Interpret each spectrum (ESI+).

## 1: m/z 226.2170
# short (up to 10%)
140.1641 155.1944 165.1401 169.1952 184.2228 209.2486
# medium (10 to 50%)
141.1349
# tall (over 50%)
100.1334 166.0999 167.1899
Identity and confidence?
Tentative composition C14H28NO+. This scan alone may not settle the call. Retention time: 2018 s.

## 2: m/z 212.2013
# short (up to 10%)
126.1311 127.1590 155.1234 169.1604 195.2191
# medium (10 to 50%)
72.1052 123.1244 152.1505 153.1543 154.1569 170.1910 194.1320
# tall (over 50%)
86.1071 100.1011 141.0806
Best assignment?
Tentative composition C13H26NO+. This scan alone may not settle the call. Some main peaks are unassigned, so the spectrum may be mixed. Retention time: 2041 s.

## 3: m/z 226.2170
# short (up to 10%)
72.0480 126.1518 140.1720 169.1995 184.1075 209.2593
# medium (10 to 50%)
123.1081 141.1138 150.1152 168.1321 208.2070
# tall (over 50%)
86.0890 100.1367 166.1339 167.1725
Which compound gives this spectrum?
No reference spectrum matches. No formula scored well. Mass differences fit H2O to 208.2070. Retention time: 2040 s.

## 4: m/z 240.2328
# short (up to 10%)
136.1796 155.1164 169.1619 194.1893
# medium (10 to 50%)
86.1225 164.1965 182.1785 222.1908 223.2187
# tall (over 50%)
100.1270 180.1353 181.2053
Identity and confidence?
Tentative composition C15H30NO+. This scan alone may not settle the call. Retention time: 2031 s.

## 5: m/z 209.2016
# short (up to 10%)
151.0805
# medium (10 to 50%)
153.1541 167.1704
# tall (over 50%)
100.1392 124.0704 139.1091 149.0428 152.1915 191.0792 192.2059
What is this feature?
Tentative composition C13H25N2+. This scan alone may not settle the call. Retention time: 2011 s.

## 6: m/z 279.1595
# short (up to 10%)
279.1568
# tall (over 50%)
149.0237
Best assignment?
Ion C16H23O4+, likely [M+H]+ of C16H22O4; structure open. Retention time: 2010 s.
Possible structures for C16H22O4 [M+H]+ (probability): Dibutyl phthalate, CCCCOC(=O)c1ccccc1C(=O)OCCCC (30%); Diisobutyl phthalate, CC(C)COC(=O)c1ccccc1C(=O)OCC(C)C (7%); Octyl hydrogen phthalate, CCCCCCCCOC(=O)c1ccccc1C(=O)O (7%); none of these (56%)
Peaks: m/z 149.0237 C8H5O3+ loss of C8H18O; m/z 279.1568 precursor

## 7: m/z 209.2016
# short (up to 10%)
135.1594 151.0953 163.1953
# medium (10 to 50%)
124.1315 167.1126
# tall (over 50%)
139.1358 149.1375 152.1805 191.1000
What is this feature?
Reads as siloxane background ion. This scan alone may not settle the call. Retention time: 2034 s.

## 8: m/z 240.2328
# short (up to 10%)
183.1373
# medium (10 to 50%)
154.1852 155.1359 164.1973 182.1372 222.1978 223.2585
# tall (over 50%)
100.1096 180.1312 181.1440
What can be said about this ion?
Tentative composition C15H30NO+. This scan alone may not settle the call. Retention time: 2009 s.

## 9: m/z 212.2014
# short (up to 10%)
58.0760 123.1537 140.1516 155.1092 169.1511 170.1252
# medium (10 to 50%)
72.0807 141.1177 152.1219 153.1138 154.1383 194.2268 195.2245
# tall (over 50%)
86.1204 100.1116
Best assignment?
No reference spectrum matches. No formula scored well. Small ions: 72.0807 C4H10N+. Retention time: 2018 s.

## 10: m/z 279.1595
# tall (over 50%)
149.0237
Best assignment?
Ion C16H23O4+, likely [M+H]+ of C16H22O4; structure open. This scan alone may not settle the call. Retention time: 2021 s.
Possible structures for C16H22O4 [M+H]+ (probability): Dibutyl phthalate, CCCCOC(=O)c1ccccc1C(=O)OCCCC (31%); Diisobutyl phthalate, CC(C)COC(=O)c1ccccc1C(=O)OCC(C)C (6%); Octyl hydrogen phthalate, CCCCCCCCOC(=O)c1ccccc1C(=O)O (6%); none of these (57%)
Peaks: m/z 149.0237 C8H5O3+ loss of C8H18O

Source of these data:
Mass spectrometer: LTQ Velos ETD
This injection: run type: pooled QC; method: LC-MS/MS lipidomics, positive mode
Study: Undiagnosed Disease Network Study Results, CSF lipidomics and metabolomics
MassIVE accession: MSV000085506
